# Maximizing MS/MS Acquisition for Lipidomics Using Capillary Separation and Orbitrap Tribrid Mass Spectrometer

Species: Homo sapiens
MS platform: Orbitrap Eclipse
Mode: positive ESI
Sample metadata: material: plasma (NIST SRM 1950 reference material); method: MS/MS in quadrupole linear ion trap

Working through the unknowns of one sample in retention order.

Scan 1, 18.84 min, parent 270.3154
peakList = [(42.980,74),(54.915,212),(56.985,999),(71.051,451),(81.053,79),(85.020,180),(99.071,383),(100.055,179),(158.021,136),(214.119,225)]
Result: Best ion formula, uncertain: C18H40N+. Some main peaks are unassigned, so the spectrum may be mixed.

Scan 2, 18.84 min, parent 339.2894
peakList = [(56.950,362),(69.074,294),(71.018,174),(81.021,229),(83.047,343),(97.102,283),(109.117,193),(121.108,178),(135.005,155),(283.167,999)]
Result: Best ion formula, uncertain: C21H39O3+. This ion alone may not settle the call. Some main peaks are unassigned, so the spectrum may be mixed.

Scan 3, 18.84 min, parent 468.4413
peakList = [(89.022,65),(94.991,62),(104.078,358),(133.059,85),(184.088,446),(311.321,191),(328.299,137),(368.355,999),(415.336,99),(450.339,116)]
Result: Best ion formula, uncertain: C29H58NO3+.

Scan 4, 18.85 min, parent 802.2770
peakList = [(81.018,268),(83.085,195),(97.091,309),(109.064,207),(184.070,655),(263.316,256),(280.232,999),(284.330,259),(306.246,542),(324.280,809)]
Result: No confident match or formula.

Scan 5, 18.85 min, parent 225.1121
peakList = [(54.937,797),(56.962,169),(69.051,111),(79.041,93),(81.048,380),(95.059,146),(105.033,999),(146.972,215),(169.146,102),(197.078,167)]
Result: C12H17O4+; most likely C12H16O4 as [M+H]+. No structure assigned.

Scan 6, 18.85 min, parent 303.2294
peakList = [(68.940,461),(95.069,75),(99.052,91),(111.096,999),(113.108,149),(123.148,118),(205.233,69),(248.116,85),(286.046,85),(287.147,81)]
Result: Best ion formula, uncertain: C18H32NaO2+. This ion alone may not settle the call. Some main peaks are unassigned, so the spectrum may be mixed.

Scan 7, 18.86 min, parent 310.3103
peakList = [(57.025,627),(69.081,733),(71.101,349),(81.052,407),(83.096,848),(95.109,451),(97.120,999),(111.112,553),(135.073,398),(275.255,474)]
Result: Best ion formula, uncertain: C20H40NO+. This scan alone may not settle the call. Some main peaks are unassigned, so the spectrum may be mixed.

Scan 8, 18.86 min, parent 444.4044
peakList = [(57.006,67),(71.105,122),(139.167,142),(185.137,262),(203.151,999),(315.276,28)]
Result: Best ion formula, uncertain: C26H54NO4+.

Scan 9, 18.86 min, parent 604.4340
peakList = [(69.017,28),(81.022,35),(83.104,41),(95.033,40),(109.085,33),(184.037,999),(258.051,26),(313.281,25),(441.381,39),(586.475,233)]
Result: Tentatively the lipid LPC 24:2 (C32H62NO7P, [M+H]+). This scan alone may not settle the call.
Peak formulas, by exact mass: 95.033 C2H7O4+ | 184.037 C4H11NO5P+

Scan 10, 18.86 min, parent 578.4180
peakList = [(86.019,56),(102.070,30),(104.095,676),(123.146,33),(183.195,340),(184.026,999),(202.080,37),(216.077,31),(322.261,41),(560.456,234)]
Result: Best ion formula, uncertain: C30H61NO7P+. This scan alone may not settle the call. Some main peaks are unassigned, so the spectrum may be mixed.

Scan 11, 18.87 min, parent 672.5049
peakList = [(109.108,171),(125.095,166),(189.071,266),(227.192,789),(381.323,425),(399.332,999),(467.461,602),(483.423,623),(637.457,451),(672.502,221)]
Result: Ion formula C37H70NO9+; adduct and structure open. This scan alone may not settle the call.

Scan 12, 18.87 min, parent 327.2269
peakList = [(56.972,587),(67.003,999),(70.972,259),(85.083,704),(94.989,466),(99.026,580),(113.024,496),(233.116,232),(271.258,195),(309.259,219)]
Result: No confident match or formula.

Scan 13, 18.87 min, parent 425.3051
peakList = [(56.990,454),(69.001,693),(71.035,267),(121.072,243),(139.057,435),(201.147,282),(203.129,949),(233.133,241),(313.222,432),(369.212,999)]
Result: Best ion formula, uncertain: C28H41O3+. Some main peaks are unassigned, so the spectrum may be mixed.

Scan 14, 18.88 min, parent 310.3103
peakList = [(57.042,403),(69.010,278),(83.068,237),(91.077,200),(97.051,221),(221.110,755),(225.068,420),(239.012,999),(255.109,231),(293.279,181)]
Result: Best ion formula, uncertain: C20H40NO+. Some main peaks are unassigned, so the spectrum may be mixed.

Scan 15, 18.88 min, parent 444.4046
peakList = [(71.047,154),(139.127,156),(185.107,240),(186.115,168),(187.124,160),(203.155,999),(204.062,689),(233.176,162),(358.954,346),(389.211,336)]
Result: Best ion formula, uncertain: C26H54NO4+. Some main peaks are unassigned, so the spectrum may be mixed.

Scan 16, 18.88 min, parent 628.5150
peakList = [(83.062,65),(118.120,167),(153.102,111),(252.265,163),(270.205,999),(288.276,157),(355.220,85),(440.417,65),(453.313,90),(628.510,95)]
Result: Best ion formula, uncertain: C36H70NO7+.
Peak formulas, by exact mass: 270.205 C15H28NO3+ | 628.510 C36H70NO7+ precursor

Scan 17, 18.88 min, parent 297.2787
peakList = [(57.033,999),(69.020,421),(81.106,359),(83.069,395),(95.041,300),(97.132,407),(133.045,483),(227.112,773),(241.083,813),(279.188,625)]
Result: Best ion formula, uncertain: C19H37O2+. Some main peaks are unassigned, so the spectrum may be mixed.

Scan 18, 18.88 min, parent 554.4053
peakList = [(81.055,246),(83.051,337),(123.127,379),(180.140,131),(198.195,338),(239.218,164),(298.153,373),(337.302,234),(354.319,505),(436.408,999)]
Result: Best ion formula, uncertain: C31H56NO7+. This scan alone may not settle the call.

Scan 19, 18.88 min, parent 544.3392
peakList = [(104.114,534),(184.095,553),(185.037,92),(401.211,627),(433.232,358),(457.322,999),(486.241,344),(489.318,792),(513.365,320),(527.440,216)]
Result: Ion formula C28H51NO7P+; adduct and structure open. This scan alone may not settle the call.

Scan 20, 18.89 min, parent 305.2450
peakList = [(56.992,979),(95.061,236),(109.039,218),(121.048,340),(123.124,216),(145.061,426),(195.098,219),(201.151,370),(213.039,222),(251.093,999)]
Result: Best ion formula, uncertain: C18H34NaO2+. This ion alone may not settle the call. Some main peaks are unassigned, so the spectrum may be mixed.

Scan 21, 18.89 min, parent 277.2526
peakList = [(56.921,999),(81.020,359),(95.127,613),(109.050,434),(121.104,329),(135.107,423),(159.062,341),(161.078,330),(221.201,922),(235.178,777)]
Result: Best ion formula, uncertain: C19H33O+. Some main peaks are unassigned, so the spectrum may be mixed.

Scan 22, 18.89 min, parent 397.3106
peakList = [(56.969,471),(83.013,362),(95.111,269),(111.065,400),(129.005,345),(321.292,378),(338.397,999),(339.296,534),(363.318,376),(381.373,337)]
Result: No confident match or formula.

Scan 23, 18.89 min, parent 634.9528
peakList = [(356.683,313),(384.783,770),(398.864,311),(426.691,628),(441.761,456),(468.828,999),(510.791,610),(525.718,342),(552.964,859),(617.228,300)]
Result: Likely inorganic or metal-containing ion.

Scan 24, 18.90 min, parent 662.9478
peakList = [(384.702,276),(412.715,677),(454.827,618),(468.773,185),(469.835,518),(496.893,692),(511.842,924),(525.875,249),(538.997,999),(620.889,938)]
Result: Likely inorganic or metal-containing ion.

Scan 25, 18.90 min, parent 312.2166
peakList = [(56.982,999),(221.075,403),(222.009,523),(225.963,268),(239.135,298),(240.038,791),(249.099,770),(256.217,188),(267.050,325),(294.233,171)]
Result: Best ion formula, uncertain: C17H30NO4+. This scan alone may not settle the call. Some main peaks are unassigned, so the spectrum may be mixed.

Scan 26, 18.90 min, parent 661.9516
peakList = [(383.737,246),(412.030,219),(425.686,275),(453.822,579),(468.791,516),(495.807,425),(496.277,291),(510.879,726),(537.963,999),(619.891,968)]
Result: Likely inorganic or metal-containing ion.

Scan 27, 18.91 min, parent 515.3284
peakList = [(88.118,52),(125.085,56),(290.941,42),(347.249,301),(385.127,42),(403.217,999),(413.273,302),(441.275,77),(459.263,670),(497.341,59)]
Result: Best ion formula, uncertain: C31H48O4P+. This scan alone may not settle the call.

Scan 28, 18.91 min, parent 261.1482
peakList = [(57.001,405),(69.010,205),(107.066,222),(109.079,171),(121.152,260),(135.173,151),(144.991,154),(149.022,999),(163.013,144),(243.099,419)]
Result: Best ion formula, uncertain: C16H21O3+. This ion alone may not settle the call.

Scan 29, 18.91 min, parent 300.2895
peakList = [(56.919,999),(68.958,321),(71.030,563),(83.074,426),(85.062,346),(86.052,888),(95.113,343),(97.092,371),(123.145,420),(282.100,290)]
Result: Best ion formula, uncertain: C18H38NO2+. Some main peaks are unassigned, so the spectrum may be mixed.

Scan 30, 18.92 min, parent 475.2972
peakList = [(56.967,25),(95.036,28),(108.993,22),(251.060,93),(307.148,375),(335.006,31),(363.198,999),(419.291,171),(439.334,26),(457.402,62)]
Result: Ion formula C28H44O4P+; adduct and structure open. This scan alone may not settle the call. Some main peaks are unassigned, so the spectrum may be mixed.

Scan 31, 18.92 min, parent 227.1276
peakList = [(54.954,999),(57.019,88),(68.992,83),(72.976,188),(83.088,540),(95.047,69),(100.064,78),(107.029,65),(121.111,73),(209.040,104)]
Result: Ion formula C12H19O4+; adduct and structure open. This scan alone may not settle the call. Some main peaks are unassigned, so the spectrum may be mixed.

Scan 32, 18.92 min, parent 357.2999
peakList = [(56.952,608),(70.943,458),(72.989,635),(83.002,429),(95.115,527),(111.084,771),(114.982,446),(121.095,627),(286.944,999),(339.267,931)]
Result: Best ion formula, uncertain: C21H41O4+. Some main peaks are unassigned, so the spectrum may be mixed.

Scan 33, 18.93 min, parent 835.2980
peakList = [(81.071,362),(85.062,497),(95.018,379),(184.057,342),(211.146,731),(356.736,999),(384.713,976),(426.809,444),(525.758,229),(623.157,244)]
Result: Unknown.

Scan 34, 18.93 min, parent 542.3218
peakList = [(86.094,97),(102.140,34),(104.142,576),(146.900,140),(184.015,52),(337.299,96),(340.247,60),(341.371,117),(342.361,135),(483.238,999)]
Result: Best ion formula, uncertain: C26H50NNaO7P+.
